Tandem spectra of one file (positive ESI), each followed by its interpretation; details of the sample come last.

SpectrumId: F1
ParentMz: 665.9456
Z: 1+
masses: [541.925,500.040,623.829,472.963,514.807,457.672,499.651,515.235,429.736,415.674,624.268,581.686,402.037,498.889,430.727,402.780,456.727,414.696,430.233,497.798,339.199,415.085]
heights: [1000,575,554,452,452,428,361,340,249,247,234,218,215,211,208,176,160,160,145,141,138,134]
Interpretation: Likely inorganic or metal-containing ion. RT 1881 s.

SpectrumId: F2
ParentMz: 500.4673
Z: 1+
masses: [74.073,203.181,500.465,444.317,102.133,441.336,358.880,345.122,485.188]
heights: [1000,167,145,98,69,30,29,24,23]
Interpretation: Tentative composition C30H62NO4+. RT 1881 s.

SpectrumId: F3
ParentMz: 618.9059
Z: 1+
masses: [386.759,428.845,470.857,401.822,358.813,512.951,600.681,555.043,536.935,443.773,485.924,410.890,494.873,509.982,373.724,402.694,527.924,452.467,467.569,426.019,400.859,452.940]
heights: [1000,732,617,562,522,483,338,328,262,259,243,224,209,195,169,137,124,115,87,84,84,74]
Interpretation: Likely inorganic or metal-containing ion. RT 1881 s.

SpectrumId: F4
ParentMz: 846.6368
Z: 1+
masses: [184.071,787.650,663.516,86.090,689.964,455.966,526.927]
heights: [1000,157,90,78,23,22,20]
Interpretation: Tentative composition C50H89NO7P+. RT 1881 s.

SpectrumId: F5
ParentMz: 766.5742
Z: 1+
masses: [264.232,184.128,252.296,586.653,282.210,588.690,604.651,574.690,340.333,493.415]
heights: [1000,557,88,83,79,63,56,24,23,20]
annotation: ["C17H30NO+",null,null,null,null,null,null,null,null,null]
Interpretation: Likely the lipid PC 36:3 (C44H82NO8P, [M+H-H2O]+). RT 1881 s.

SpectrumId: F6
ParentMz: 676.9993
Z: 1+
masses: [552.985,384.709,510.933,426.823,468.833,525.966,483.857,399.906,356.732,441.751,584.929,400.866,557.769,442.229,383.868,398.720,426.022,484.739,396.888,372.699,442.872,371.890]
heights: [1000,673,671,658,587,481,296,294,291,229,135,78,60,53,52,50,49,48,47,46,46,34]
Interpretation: Likely inorganic or metal-containing ion. RT 1882 s.

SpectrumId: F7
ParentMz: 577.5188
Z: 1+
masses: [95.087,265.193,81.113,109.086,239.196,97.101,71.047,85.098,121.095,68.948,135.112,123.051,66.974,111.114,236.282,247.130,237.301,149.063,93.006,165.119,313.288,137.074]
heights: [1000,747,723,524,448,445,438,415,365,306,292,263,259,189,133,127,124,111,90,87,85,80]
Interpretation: No confident match or formula. RT 1882 s.

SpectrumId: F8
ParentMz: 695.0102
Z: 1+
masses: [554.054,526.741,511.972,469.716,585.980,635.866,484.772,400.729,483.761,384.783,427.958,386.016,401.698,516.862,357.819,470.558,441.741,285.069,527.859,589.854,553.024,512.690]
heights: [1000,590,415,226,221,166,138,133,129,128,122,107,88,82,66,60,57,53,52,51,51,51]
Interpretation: Likely inorganic or metal-containing ion. RT 1882 s.

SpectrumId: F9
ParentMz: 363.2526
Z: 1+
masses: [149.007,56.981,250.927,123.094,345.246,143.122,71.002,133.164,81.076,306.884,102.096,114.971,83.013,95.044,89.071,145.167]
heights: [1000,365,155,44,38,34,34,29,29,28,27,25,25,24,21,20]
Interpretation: Tentative composition C22H35O4+. This scan alone may not settle the call. Much of the strong signal is not assigned to this ion. RT 1882 s.

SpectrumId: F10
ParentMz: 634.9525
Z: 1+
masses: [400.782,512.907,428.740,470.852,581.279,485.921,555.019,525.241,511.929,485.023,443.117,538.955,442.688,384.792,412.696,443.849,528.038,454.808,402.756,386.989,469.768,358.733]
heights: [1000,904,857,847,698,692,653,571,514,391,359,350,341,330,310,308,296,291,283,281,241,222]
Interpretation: Likely inorganic or metal-containing ion. RT 1882 s.

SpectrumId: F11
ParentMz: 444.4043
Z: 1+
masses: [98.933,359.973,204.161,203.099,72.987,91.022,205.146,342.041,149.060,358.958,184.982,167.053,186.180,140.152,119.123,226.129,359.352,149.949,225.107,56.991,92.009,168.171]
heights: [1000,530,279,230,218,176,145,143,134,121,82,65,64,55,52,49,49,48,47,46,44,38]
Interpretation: Tentative composition C26H54NO4+. Much of the strong signal is not assigned to this ion. RT 1882 s.

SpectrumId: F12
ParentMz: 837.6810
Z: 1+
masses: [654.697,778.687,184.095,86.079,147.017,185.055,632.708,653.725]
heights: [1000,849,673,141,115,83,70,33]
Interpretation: Tentative composition C47H95N2NaO6P+. This scan alone may not settle the call. RT 1883 s.

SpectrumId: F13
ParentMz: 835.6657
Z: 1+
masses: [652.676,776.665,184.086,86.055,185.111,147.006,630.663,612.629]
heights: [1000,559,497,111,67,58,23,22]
annotation: ["C46H86N+","C46H92NNaO4P+",null,null,null,null,null,null]
Interpretation: Tentative composition C47H93N2NaO6P+. This scan alone may not settle the call. RT 1883 s.

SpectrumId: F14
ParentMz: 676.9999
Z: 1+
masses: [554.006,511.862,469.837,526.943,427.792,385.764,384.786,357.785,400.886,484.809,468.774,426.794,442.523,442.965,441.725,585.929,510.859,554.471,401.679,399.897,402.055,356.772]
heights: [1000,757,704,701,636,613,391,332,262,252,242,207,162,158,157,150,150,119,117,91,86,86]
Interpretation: Likely inorganic or metal-containing ion. RT 1883 s.

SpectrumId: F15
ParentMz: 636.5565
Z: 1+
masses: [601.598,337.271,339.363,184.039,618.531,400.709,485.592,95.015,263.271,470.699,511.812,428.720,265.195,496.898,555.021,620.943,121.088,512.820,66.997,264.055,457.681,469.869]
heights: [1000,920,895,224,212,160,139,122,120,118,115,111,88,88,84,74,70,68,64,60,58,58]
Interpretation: Tentative composition C39H74NO5+. RT 1883 s.

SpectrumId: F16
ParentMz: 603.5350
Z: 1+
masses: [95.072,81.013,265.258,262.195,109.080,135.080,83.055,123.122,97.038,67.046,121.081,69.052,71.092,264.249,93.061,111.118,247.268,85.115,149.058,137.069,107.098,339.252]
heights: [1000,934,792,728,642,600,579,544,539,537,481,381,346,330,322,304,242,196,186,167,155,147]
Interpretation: Tentative composition C39H71O4+. RT 1883 s.

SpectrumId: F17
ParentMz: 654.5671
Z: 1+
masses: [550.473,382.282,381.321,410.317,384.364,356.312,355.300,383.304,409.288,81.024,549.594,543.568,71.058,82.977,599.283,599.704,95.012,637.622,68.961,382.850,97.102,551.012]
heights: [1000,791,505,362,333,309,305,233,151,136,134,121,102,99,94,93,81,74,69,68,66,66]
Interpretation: Tentative composition C39H76NO6+. Another ion of the same compound would help confirm this. RT 1883 s.

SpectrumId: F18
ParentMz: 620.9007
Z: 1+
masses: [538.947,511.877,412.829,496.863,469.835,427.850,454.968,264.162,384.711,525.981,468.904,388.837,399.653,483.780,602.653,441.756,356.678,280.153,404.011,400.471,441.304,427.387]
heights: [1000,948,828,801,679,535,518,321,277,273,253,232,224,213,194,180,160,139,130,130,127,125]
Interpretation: Likely inorganic or metal-containing ion. RT 1883 s.

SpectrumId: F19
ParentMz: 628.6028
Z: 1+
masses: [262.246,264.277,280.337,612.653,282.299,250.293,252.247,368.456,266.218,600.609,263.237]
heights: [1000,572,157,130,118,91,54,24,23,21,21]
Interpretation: Tentative composition C42H78NO2+. Much of the strong signal is not assigned to this ion. RT 1883 s.

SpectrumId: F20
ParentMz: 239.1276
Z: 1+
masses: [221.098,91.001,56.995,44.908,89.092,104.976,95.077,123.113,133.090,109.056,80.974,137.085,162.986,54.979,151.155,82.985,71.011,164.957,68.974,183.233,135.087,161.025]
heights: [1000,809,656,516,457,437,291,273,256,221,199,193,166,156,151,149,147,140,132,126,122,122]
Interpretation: No annotation. RT 1883 s.

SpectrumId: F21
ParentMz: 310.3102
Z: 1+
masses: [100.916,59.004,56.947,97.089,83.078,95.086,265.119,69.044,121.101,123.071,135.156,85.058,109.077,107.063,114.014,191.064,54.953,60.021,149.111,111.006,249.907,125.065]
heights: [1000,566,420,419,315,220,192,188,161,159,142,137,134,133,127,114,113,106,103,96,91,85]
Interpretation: Not annotated. RT 1883 s.

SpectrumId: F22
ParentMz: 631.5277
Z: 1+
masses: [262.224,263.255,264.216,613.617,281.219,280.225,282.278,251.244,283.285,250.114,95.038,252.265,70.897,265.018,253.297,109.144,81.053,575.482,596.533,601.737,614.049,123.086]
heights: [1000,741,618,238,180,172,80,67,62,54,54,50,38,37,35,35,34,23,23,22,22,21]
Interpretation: Tentative composition C38H72NaO5+. Another ion of the same compound would help confirm this. Much of the strong signal is not assigned to this ion. RT 1884 s.

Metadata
Sample origin: Homo sapiens
Acquired on: Orbitrap Eclipse
Method: MS/MS in quadrupole linear ion trap
Material: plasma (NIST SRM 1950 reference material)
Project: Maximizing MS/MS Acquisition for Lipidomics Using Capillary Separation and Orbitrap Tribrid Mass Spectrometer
